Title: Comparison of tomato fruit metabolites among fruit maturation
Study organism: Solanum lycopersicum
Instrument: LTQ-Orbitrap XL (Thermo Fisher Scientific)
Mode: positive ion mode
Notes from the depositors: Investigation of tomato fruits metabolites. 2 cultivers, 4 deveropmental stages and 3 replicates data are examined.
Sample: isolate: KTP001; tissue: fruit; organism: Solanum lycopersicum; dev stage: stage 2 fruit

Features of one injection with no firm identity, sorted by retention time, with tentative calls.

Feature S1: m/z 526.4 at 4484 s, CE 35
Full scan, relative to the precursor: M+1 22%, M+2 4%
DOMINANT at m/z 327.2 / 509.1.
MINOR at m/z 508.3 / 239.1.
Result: Best ion formula, uncertain: C27H60NO8+. The call may need more than this one scan. (p = 0.79).
Structure candidates for C27H56O8 [M+NH4]+, most likely first: CCCCCCCCCCCCCOCCOCCOCCOCCOCCOCCOCCO: 0.06; CCCCCCCCCCCC(C)OCCOCCOCCOCCOCCOCCOCCO (in silico): 0.04; other: 0.90

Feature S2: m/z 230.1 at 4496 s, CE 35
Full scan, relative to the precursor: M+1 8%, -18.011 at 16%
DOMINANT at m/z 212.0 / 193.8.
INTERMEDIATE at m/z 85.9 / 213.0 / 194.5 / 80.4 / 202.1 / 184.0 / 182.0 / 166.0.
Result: Best ion formula, uncertain: C10H16NO5+. The call may need more than this one scan.

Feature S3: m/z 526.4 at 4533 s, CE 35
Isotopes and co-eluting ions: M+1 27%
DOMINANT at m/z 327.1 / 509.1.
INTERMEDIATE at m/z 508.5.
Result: Best ion formula, uncertain: C27H60NO8+. The call may need more than this one scan.
